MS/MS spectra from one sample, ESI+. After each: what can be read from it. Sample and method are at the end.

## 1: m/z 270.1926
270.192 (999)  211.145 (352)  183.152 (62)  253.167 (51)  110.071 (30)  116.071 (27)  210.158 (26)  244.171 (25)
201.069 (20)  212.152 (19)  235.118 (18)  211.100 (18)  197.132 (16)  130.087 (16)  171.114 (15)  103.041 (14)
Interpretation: Best ion formula, uncertain: C12H24N5O2+. Observed at 56 s.
Peaks: 110.071 C5H8N3+ (C7H16N2O2 lost); 116.071 C5H10NO2+ (C7H14N4 lost); 130.087 C6H12NO2+ (C6H12N4 lost); 171.114 C8H15N2O2+ (C4H9N3 lost); 210.158 C11H20N3O+ (CH4N2O lost); 211.145 C11H19N2O2+ (CH5N3 lost); 253.167 C12H21N4O2+ (NH3 lost); 270.192 C12H24N5O2+ (precursor)
Candidates for C12H23N5O2 [M+H]+, with the chance of each: cyclo(L-Leu-Arg), CC(C)CC1NC(=O)C(CCCNC(=N)N)NC1=O (0.31); something else (0.69)

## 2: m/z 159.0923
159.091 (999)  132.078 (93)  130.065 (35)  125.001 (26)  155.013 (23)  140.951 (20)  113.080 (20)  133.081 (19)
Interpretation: Best ion formula, uncertain: C10H11N2+. This scan alone may not settle the call. Observed at 68 s.

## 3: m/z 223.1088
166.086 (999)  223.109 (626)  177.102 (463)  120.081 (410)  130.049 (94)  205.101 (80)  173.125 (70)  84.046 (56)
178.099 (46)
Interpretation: [M+H]+ of C11H14N2O3; probably Glycyl-phenylalanine, NCC(=O)NC(Cc1ccccc1)C(=O)O or a near isomer. Likely class: Carboxylic acids and derivatives. Observed at 60 s.
Peaks: 84.046 C4H6NO+ (C7H9NO2 lost); 120.081 C8H10N+ (C3H5NO3 lost); 130.049 C5H8NO3+ (C6H7N lost); 166.086 C9H12NO2+ (C2H3NO lost); 177.102 C10H13N2O+ (CH2O2 lost); 223.109 C11H15N2O3+ (precursor)
Candidates for C11H14N2O3 [M+H]+, with the chance of each: Glycyl-phenylalanine, NCC(=O)NC(Cc1ccccc1)C(=O)O (0.88); something else (0.12)

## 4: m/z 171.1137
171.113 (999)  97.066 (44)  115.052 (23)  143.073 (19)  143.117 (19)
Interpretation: Best ion formula, uncertain: C8H15N2O2+. May be an in-source fragment. Observed at 71 s.
Peaks: 97.066 C6H9O+ (C2H6N2O lost); 115.052 C4H7N2O2+ (C4H8 lost); 143.117 C7H15N2O+ (CO lost); 171.113 C8H15N2O2+ (precursor)

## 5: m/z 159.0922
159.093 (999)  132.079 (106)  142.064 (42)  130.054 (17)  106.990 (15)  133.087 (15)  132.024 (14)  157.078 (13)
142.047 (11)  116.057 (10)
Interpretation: [M+H]+ of C10H10N2; best candidate, uncertain: 1,5-Naphthalenediamine, Nc1cccc2c(N)cccc12. Observed at 64 s.
Peaks: 132.079 C9H10N+ (HCN lost); 142.064 C10H8N+ (NH3 lost); 159.093 C10H11N2+ (precursor)
Candidates for C10H10N2 [M+H]+, with the chance of each: 1,5-Naphthalenediamine, Nc1cccc2c(N)cccc12 (0.53); 9H-3-benzazepin-8-amine, NC1=CC=C2C=CN=CC=C2C1 (0.07); 2-(3,3a-dihydrocyclopenta[b]pyrrol-4-yl)propanenitrile, CC(C#N)C1=CC=C2N=CCC21 (0.03); something else (0.37)

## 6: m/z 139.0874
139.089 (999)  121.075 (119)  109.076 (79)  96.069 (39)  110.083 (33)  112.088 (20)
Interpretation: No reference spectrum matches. Candidate ion formulas, none certain: C7H11N2O+, score 0.74. The first would be C7H10N2O as [M+H]+. Under C7H11N2O+: fragment formulas: 121.075 C7H9N2+, 109.076 C6H9N2+. Neutral losses: CH2O to 109.076. Observed at 64 s.

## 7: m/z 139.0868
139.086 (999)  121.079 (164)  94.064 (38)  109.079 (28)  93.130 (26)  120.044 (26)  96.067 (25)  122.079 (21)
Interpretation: Composition C7H11N2O+; not identified further. This scan alone may not settle the call. Observed at 68 s.

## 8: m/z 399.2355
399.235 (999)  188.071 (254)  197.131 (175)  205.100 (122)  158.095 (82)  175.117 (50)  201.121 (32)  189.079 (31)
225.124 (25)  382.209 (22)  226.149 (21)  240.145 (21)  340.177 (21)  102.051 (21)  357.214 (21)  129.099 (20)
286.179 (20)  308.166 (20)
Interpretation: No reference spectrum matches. Candidate ion formulas, none certain: C22H31N4O3+, score 0.21. Observed at 68 s.

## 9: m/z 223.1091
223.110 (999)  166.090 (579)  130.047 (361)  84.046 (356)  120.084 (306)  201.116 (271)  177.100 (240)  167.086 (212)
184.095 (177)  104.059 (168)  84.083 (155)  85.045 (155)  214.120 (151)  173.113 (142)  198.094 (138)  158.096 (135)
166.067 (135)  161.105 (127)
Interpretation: Composition C11H15N2O3+; not identified further. This scan alone may not settle the call. Some main peaks are unassigned, so the spectrum may be mixed. Observed at 61 s.

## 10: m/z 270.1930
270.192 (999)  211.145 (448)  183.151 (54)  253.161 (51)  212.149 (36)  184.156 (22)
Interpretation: Best ion formula, uncertain: C12H24N5O2+. This scan alone may not settle the call. Observed at 60 s.
Peaks: 211.145 C11H19N2O2+ (CH5N3 lost); 270.192 C12H24N5O2+ (precursor)
Candidates for C12H23N5O2 [M+H]+, with the chance of each: cyclo(L-Leu-Arg), CC(C)CC1NC(=O)C(CCCNC(=N)N)NC1=O (0.24); CCC(C)C1NC(=O)C(CCCNC(=N)N)NC1=O (in silico) (0.03); something else (0.73)

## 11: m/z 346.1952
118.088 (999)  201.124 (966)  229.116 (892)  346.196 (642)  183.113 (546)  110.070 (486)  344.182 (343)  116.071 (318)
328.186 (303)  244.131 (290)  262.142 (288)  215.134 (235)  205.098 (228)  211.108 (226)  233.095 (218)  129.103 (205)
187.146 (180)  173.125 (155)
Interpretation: Likely formula C15H27N3O6 ([M+H]+, ion C15H28N3O6+). Observed at 71 s.
Peaks: 110.070 C5H8N3+; 116.071 C5H10NO2+; 118.088 C5H12NO2+; 129.103 C6H13N2O+; 183.113 C9H15N2O2+ (C6H13NO4 lost); 187.146 C9H19N2O2+ (C6H9NO4 lost); 201.124 C9H17N2O3+ (C6H11NO3 lost); 211.108 C10H15N2O3+ (C5H13NO3 lost); 229.116 C10H17N2O4+ (C5H11NO2 lost); 244.131 C10H18N3O4+ (C5H10O2 lost); 328.186 C15H26N3O5+ (H2O lost); 346.196 C15H28N3O6+ (precursor)
Candidates for C15H27N3O6 [M+H]+, with the chance of each: Glu-Val-Val, CC(C)C(NC(=O)C(NC(=O)C(N)CCC(=O)O)C(C)C)C(=O)O (0.36); something else (0.64)

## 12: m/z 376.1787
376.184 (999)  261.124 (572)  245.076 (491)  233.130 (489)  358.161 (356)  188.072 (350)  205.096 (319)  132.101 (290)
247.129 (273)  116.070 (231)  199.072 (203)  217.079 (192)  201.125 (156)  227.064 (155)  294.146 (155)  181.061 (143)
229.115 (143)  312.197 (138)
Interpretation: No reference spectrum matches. No formula scored well. Fragments with one fitting formula: 116.070 C5H10NO2+. Observed at 67 s.

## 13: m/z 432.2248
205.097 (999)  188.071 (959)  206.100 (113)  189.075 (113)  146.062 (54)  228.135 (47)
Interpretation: Tentatively CC(C)CC(NC(=O)C(N)CC(N)=O)C(=O)NC(Cc1c[nH]c2ccccc12)C(=O)O or a related isomer (C21H29N5O5, [M+H]+). Likely class: Polypeptides. Observed at 61 s.
Peaks: 188.071 C11H10NO2+; 205.097 C11H13N2O2+; 228.135 C10H18N3O3+
Candidates for C21H29N5O5 [M+H]+, with the chance of each: CC(C)CC(NC(=O)C(N)CC(N)=O)C(=O)NC(Cc1c[nH]c2ccccc12)C(=O)O (0.23); CCC(C)C(NC(=O)C(N)CC(N)=O)C(=O)NC(Cc1c[nH]c2ccccc12)C(=O)O (0.07); something else (0.70)

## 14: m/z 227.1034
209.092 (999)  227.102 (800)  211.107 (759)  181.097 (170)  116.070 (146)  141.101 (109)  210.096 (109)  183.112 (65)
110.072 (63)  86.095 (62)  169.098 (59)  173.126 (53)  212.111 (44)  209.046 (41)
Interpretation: Best ion formula, uncertain: C10H15N2O4+. Observed at 50 s.
Peaks: 86.095 C5H12N+ (C5H3NO4 lost); 116.070 C5H10NO2+ (C5H5NO2 lost); 141.101 C7H13N2O+ (C3H2O3 lost); 169.098 C8H13N2O2+ (C2H2O2 lost); 181.097 C9H13N2O2+ (CH2O2 lost); 183.112 C9H15N2O2+ (CO2 lost); 209.092 C10H13N2O3+ (H2O lost); 227.102 C10H15N2O4+ (precursor)
Candidates for C10H14N2O4 [M+H]+, with the chance of each: Cyclo(Pro-Glu), O=C(O)CCC1NC(=O)C2CCCN2C1=O (0.35); something else (0.65)

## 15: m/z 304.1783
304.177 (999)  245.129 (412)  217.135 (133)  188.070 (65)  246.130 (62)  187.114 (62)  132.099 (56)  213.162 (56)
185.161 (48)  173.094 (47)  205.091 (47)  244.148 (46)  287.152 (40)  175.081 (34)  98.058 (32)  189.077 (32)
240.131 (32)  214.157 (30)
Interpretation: Best ion formula, uncertain: C15H22N5O2+. This scan alone may not settle the call. Observed at 68 s.
Peaks: 188.070 C11H10NO2+ (C4H12N4 lost); 189.077 C9H9N4O+ (C6H13NO lost); 217.135 C13H17N2O+ (C2H5N3O lost); 245.129 C14H17N2O2+ (CH5N3 lost); 287.152 C15H19N4O2+ (NH3 lost)
Candidates for C15H21N5O2 [M+H]+, with the chance of each: N=C(N)NCCCC1NC(=O)C(Cc2ccccc2)NC1=O (0.33); something else (0.67)

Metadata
Organism: Staphylococcus epidermidis
MS platform: maXis
Preparation in this study: Cultures in Tryptic Soy Broth, freeze-thawed to lyse cells, supernatant cleaned with Phree phospholipid removal plate using methanol, dried, resuspended in methanol with internal standard; LC-MS/MS on maXis qTOF.
Study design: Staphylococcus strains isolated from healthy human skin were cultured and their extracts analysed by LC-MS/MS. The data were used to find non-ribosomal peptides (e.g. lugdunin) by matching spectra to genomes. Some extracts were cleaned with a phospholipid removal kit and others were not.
Run details: medium: Tryptic Soy Broth; material: bacterial culture supernatant extract; setting: healthy human skin isolate; extract: methanol
Data set: Staphylococcus healthy skin isolates
Accession: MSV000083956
